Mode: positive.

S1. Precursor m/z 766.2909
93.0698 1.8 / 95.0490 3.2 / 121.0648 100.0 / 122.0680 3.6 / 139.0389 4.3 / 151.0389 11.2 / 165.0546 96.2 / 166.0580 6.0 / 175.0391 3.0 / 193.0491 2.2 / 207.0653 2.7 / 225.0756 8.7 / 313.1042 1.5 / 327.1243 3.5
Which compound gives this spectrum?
Likely formula C36H44O17 ([M+NH4]+, ion C36H48NO17+). (p = 0.75). Retention time: 292 s.
Annotated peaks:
- 121.0648 C8H9O+
- 139.0389 C7H7O3+
- 151.0389 C8H7O3+
- 165.0546 C9H9O3+
- 225.0756 C11H13O5+

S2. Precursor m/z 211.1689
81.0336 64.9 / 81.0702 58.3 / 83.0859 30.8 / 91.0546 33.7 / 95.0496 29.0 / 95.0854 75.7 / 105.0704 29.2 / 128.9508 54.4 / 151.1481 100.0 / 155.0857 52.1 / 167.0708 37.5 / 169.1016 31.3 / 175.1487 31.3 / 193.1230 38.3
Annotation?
Likely formula C13H22O2 ([M+H]+, ion C13H23O2+). (p = 0.82). Retention time: 267 s.
Annotated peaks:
- 81.0336 C5H5O+
- 81.0702 C6H9+
- 83.0859 C6H11+
- 91.0546 C7H7+
- 95.0496 C6H7O+
- 95.0854 C7H11+
- 105.0704 C8H9+
- 151.1481 C11H19+ (C2H4O2 lost)
- 175.1487 C13H19+ (2 H2O lost)

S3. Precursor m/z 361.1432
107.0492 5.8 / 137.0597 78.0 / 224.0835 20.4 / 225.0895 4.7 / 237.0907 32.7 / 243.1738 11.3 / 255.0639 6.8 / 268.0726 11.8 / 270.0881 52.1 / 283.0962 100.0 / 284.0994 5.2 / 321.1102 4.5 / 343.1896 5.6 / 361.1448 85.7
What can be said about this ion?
Mass differences fit C6H6 to 283.0962. Small ions: 137.0597 C8H9O2+, 107.0492 C7H7O+. No formula scored well. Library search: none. Retention time: 299 s.

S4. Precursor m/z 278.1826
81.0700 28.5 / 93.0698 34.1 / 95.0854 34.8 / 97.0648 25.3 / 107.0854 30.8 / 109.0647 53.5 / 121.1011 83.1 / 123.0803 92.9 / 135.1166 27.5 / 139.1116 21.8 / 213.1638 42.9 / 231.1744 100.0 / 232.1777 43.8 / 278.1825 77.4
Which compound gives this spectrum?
Best ion formula, uncertain: C17H25O3+. What was isolated is the M+1 isotope of that ion. (p = 0.62). Retention time: 276 s.

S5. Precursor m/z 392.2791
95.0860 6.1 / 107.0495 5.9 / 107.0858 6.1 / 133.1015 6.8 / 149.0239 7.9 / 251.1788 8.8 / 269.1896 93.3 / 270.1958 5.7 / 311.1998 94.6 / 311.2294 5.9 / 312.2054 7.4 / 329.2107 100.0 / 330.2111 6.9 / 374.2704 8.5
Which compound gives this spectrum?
Likely formula C23H34O4 ([M+NH4]+, ion C23H38NO4+). (p = 0.79). Retention time: 306 s.
Annotated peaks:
- 95.0860 C7H11+
- 107.0495 C7H7O+
- 107.0858 C8H11+
- 133.1015 C10H13+
- 149.0239 C8H5O3+
- 311.1998 C21H27O2+ (C2H11NO2 lost)
- 329.2107 C21H29O3+ (C2H9NO lost)

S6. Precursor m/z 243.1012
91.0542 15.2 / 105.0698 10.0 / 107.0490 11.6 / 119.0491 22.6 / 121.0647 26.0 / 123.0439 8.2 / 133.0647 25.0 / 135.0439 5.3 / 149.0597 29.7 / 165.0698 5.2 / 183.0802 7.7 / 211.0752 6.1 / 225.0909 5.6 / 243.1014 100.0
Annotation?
Likely Pinostilbene, COc1cc(O)cc(C=Cc2ccc(O)cc2)c1 or a close isomer (C15H14O3, [M+H]+). (p = 0.79). Retention time: 268 s.
Annotated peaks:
- 91.0542 C7H7+
- 105.0698 C8H9+
- 107.0490 C7H7O+
- 119.0491 C8H7O+
- 121.0647 C8H9O+
- 123.0439 C7H7O2+
- 133.0647 C9H9O+
- 135.0439 C8H7O2+
- 149.0597 C9H9O2+ (C6H6O lost)
- 165.0698 C13H9+ (C2H6O3 lost)
- 183.0802 C13H11O+ (C2H4O2 lost)
- 211.0752 C14H11O2+ (CH4O lost)
- 225.0909 C15H13O2+ (H2O lost)
- 243.1014 C15H15O3+ precursor
Ranked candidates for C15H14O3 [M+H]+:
- Pinostilbene, COc1cc(O)cc(C=Cc2ccc(O)cc2)c1 36%
- 3-[2-(2-hydroxyphenyl)ethenyl]-5-methoxyphenol, COc1cc(O)cc(C=Cc2ccccc2O)c1 11%
- Desoxyrhapontigenin, COc1ccc(C=Cc2cc(O)cc(O)c2)cc1 5%
- 3-[(E)-2-(3-hydroxyphenyl)ethenyl]-5-methoxyphenol, COc1cc(O)cc(C=Cc2cccc(O)c2)c1 3%
- none of these 45%

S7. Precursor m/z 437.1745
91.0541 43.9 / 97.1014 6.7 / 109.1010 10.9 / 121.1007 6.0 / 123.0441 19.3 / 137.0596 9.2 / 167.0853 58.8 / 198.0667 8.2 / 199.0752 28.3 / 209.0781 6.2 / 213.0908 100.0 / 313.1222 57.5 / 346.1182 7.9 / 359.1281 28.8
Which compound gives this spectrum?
Mass differences fit C6H6 to 359.1281. Small ions: 123.0441 C7H7O2+, 121.1007 C9H13+, 109.1010 C8H13+, 97.1014 C7H13+, 91.0541 C7H7+. Often a marker: 91.0541 (benzyl or tropylium); isomers are possible. No formula scored well. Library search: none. Retention time: 283 s.

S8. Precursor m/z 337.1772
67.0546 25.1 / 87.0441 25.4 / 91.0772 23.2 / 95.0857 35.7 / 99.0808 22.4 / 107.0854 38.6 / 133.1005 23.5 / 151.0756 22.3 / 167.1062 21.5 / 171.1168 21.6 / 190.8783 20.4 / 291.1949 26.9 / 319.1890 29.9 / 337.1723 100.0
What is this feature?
Best ion formula, uncertain: C20H26NaO3+. This scan alone may not settle the call. (p = 0.84). Retention time: 275 s.
Annotated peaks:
- 67.0546 C5H7+
- 87.0441 C4H7O2+
- 95.0857 C7H11+
- 99.0808 C6H11O+
- 107.0854 C8H11+
- 133.1005 C10H13+
- 151.0756 C9H11O2+
- 167.1062 C10H15O2+
- 171.1168 C13H15+

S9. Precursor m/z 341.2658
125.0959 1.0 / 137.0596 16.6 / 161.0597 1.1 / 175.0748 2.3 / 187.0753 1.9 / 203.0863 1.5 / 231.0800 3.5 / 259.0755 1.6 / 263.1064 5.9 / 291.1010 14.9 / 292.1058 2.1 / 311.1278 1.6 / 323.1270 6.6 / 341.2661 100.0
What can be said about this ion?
Small ions: 137.0596 C8H9O2+, 125.0959 C8H13O+. No formula scored well. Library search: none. Retention time: 280 s.

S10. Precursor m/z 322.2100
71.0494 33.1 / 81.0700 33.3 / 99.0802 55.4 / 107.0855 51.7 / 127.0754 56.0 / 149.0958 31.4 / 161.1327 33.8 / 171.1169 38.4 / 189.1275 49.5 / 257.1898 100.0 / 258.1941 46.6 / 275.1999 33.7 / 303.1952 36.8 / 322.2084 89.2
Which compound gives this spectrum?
Small ions: 127.0754 C7H11O2+, 107.0855 C8H11+, 99.0802 C6H11O+, 81.0700 C6H9+, 71.0494 C4H7O+. No formula scored well. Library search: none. Retention time: 283 s.

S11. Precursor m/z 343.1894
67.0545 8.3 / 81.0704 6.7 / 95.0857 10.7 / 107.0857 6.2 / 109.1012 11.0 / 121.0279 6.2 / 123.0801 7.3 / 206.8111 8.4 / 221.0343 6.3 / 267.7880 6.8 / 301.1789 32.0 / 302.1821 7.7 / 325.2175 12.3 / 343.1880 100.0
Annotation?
Mass differences fit C2H2O to 301.1789. Small ions: 123.0801 C8H11O+, 121.0279 C7H5O2+, 109.1012 C8H13+, 107.0857 C8H11+, 95.0857 C7H11+, 81.0704 C6H9+, 67.0545 C5H7+. No formula scored well. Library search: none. Retention time: 328 s.

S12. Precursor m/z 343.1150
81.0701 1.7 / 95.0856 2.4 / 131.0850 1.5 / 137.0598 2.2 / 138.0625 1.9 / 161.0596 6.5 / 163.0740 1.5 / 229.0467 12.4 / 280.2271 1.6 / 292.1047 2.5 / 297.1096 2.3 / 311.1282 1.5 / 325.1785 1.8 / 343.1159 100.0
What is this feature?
[M+Na]+ of C17H20O6; a weak lead is mycophenolic acid, COc1c(C)c2c(c(O)c1CC=C(C)CCC(=O)O)C(=O)OC2 or something close to it. (p = 0.60). Retention time: 281 s.
Annotated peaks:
- 81.0701 C6H9+
- 95.0856 C7H11+
- 131.0850 C10H11+
- 137.0598 C8H9O2+
- 161.0596 C10H9O2+
- 229.0467 C11H10NaO4+
- 297.1096 C16H18NaO4+ (CH2O2 lost)
- 343.1159 C17H20NaO6+ precursor
Ranked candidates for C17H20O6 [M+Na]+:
- mycophenolic acid, COc1c(C)c2c(c(O)c1CC=C(C)CCC(=O)O)C(=O)OC2 39%
- COc1c(C)c2c(c(O)c1CC=CCCCC(=O)O)C(=O)OC2 4%
- CC(=CCc1c(O)c2c(c(C)c1CO)COC2=O)CCC(=O)O 4%
- COc1c(C)c2c(c(O)c1CCC(C)=CCC(=O)O)C(=O)OC2 4%
- none of these 49%

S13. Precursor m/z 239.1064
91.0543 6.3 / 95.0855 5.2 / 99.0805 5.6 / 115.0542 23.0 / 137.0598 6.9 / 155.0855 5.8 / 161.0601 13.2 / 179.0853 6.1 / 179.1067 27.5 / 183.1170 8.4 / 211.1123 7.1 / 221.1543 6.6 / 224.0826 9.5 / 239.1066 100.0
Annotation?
Composition C16H15O2+; not identified further. (p = 1.00). Retention time: 273 s.
Annotated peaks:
- 91.0543 C7H7+
- 115.0542 C9H7+
- 137.0598 C8H9O2+
- 155.0855 C12H11+ (C4H4O2 lost)
- 161.0601 C10H9O2+ (C6H6 lost)
- 179.0853 C14H11+ (C2H4O2 lost)
- 183.1170 C14H15+ (C2O2 lost)
- 211.1123 C15H15O+ (CO lost)
- 224.0826 C15H12O2+•
- 239.1066 C16H15O2+ precursor

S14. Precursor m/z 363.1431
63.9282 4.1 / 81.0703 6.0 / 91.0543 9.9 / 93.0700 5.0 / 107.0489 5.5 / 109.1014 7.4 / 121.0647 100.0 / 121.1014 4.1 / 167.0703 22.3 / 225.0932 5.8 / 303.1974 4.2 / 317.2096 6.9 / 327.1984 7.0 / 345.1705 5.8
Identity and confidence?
Best ion formula, uncertain: C19H23O7+. (p = 0.84). Retention time: 287 s.
Annotated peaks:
- 81.0703 C6H9+
- 91.0543 C7H7+
- 93.0700 C7H9+
- 107.0489 C7H7O+
- 109.1014 C8H13+
- 121.0647 C8H9O+
- 121.1014 C9H13+
- 167.0703 C9H11O3+
Ranked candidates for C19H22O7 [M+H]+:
- Ligstroside-aglycone, CC=C1C(O)OC=C(C(=O)OC)C1CC(=O)OCCc1ccc(O)cc1 12%
- COC(=O)C1=COC(C)C(C=O)C1CC(=O)OCCc1ccc(O)cc1 8%
- none of these 80%

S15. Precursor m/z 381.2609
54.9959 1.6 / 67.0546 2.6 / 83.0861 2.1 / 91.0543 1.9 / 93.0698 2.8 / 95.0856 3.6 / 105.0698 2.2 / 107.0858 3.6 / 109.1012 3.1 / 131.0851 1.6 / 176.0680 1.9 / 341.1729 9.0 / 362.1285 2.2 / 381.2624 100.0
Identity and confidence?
Small ions: 131.0851 C10H11+, 109.1012 C8H13+, 107.0858 C8H11+, 105.0698 C8H9+, 95.0856 C7H11+, 93.0698 C7H9+, 91.0543 C7H7+, 67.0546 C5H7+. Often a marker: 91.0543 (benzyl or tropylium); isomers are possible. No formula scored well. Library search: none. Retention time: 297 s.

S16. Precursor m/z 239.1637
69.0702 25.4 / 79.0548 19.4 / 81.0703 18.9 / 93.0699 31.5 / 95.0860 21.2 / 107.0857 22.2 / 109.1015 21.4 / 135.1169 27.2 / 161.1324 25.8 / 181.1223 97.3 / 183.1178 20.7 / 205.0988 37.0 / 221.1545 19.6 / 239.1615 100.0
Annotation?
Mass differences fit H2O to 221.1545. Small ions: 161.1324 C12H17+, 135.1169 C10H15+, 109.1015 C8H13+, 107.0857 C8H11+, 95.0860 C7H11+, 93.0699 C7H9+, 81.0703 C6H9+, 69.0702 C5H9+. No formula scored well. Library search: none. Retention time: 286 s.

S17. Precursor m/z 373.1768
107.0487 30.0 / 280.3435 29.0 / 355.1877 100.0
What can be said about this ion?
Best ion formula, uncertain: C20H30KO4+. This ion alone may not settle the call. Retention time: 324 s.

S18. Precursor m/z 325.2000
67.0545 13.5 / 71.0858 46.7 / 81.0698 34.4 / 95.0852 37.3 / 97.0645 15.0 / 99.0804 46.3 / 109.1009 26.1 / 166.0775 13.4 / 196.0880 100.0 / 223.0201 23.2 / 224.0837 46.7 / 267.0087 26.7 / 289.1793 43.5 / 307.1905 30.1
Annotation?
Best ion formula, uncertain: C18H29O5+. (p = 0.83). Retention time: 330 s.
Annotated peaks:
- 67.0545 C5H7+
- 71.0858 C5H11+
- 81.0698 C6H9+
- 95.0852 C7H11+
- 97.0645 C6H9O+
- 99.0804 C6H11O+
- 109.1009 C8H13+
- 166.0775 C13H10+•
- 289.1793 C18H25O3+ (2 H2O lost)
- 307.1905 C18H27O4+ (H2O lost)

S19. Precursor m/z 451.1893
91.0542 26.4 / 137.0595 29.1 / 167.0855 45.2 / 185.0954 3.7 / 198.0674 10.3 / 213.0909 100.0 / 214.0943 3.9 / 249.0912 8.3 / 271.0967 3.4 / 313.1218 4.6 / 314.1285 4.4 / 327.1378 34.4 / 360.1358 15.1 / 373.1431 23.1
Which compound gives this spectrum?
Mass differences fit C6H6 to 373.1431. Tentative formulas, best first: C30H27O4+ (score 0.86, explains 94%); C22H31N2O6S+ (score 0.10, explains 96%). If C30H27O4+: fragments: 373.1431 C24H21O4+, 327.1378 C23H19O2+, 313.1218 C22H17O2+, 249.0912 C17H13O2+, 213.0909 C14H13O2+, 167.0855 C13H11+, 137.0595 C8H9O2+, 91.0542 C7H7+. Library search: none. Retention time: 312 s.

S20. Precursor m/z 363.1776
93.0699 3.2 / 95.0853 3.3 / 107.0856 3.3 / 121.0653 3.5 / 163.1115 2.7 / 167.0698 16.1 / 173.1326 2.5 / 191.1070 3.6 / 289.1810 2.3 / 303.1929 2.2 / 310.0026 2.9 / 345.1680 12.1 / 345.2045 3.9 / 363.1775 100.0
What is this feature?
Best ion formula, uncertain: C18H28NaO6+. (p = 0.70). Retention time: 289 s.
Annotated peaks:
- 93.0699 C7H9+
- 95.0853 C7H11+
- 107.0856 C8H11+
- 121.0653 C8H9O+
- 163.1115 C11H15O+
- 167.0698 C9H11O3+
- 173.1326 C13H17+
- 191.1070 C12H15O2+
- 345.1680 C18H26NaO5+ (H2O lost)
- 363.1775 C18H28NaO6+ precursor

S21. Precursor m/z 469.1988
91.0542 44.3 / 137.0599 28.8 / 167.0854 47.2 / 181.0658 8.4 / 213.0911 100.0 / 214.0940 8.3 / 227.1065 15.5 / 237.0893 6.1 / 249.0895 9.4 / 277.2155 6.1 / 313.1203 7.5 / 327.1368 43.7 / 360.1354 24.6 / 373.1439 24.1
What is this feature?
Small ions: 137.0599 C8H9O2+, 91.0542 C7H7+. Often a marker: 91.0542 (benzyl or tropylium); isomers are possible. Tentative formulas, best first: C25H30ClN4O3+ (score 0.09, explains 85%). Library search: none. Retention time: 313 s.

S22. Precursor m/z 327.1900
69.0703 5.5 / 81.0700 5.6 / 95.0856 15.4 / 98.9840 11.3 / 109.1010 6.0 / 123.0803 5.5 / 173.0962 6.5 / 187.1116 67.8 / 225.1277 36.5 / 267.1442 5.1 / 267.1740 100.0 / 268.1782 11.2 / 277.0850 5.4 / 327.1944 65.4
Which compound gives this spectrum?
Small ions: 123.0803 C8H11O+, 109.1010 C8H13+, 95.0856 C7H11+, 81.0700 C6H9+, 69.0703 C5H9+. No formula scored well. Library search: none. Retention time: 315 s.

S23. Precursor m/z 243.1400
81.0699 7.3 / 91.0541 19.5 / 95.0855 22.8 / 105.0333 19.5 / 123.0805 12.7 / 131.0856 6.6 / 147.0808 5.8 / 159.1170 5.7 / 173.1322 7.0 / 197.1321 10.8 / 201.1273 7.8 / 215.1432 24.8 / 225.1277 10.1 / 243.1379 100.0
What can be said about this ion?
Small ions: 159.1170 C12H15+, 123.0805 C8H11O+, 95.0855 C7H11+, 81.0699 C6H9+. No formula scored well. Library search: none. Retention time: 294 s.

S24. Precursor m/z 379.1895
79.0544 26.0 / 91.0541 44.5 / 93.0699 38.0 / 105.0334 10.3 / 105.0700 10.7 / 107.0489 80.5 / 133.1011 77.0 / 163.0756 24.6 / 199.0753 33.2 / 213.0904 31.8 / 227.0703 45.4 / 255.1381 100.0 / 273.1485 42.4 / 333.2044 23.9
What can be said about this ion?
Best ion formula, uncertain: C24H27O4+. (p = 0.68). Retention time: 303 s.
Annotated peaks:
- 79.0544 C6H7+
- 91.0541 C7H7+
- 93.0699 C7H9+
- 105.0334 C7H5O+
- 105.0700 C8H9+
- 107.0489 C7H7O+
- 133.1011 C10H13+
- 163.0756 C10H11O2+
- 199.0753 C13H11O2+
- 213.0904 C14H13O2+
- 227.0703 C14H11O3+
- 255.1381 C17H19O2+
- 273.1485 C17H21O3+

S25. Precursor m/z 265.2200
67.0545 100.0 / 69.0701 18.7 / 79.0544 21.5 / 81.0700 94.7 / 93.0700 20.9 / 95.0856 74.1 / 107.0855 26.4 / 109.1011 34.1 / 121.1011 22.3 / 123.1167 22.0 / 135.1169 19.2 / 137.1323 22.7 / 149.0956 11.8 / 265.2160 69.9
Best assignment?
No formula scored well. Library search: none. Retention time: 319 s.

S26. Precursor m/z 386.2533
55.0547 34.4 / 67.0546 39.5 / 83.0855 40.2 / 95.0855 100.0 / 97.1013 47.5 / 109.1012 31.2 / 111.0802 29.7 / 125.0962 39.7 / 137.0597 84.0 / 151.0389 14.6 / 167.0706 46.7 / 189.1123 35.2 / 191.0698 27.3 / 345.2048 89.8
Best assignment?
Best ion formula, uncertain: C20H36NO6+. (p = 0.61). Retention time: 279 s.
Annotated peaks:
- 55.0547 C4H7+
- 67.0546 C5H7+
- 83.0855 C6H11+
- 95.0855 C7H11+
- 97.1013 C7H13+
- 109.1012 C8H13+
- 111.0802 C7H11O+
- 125.0962 C8H13O+
- 137.0597 C8H9O2+
- 151.0389 C8H7O3+
- 167.0706 C9H11O3+
- 189.1123 C9H17O4+
- 191.0698 C11H11O3+

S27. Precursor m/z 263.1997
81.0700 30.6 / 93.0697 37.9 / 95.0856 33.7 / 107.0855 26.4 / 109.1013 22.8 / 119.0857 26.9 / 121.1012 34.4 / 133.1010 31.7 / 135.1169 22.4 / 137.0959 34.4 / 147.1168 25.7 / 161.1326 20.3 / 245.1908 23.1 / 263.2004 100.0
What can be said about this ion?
A weak lead: FA 17:3;O, C17H28O3, [M+H-H2O]+. (p = 0.55). Retention time: 328 s.
Annotated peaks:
- 81.0700 C6H9+
- 93.0697 C7H9+
- 95.0856 C7H11+
- 107.0855 C8H11+
- 109.1013 C8H13+
- 119.0857 C9H11+
- 121.1012 C9H13+
- 133.1010 C10H13+
- 135.1169 C10H15+
- 137.0959 C9H13O+
- 147.1168 C11H15+
- 161.1326 C12H17+
- 245.1908 C17H25O+ (H2O lost)
- 263.2004 C17H27O2+ precursor

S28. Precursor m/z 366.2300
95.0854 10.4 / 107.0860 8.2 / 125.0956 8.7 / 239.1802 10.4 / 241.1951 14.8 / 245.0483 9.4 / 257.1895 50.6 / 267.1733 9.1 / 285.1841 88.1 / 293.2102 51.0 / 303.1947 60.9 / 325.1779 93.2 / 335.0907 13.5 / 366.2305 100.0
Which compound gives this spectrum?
Small ions: 125.0956 C8H13O+, 107.0860 C8H11+, 95.0854 C7H11+. No formula scored well. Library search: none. Retention time: 327 s.

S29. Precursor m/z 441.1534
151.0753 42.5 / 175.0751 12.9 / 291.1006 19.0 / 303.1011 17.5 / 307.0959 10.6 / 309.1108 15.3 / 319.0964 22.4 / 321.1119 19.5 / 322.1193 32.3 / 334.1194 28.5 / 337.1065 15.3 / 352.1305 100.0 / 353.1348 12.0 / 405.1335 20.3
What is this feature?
Mass differences fit 2 H2O to 405.1335, C5H8O4 to 309.1108. Small ions: 151.0753 C9H11O2+. Tentative formulas, best first: C21H27N2NaO5P+ (score 0.08, explains 100%). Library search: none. Retention time: 278 s.

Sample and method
MS platform: Q Exactive
Preparation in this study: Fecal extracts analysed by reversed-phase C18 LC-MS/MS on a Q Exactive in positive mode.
Run type: medium control
Dataset: ONR Primary - Rat - fecal
Tags: ONR, Stool, metabolomics, sleep, GNPS
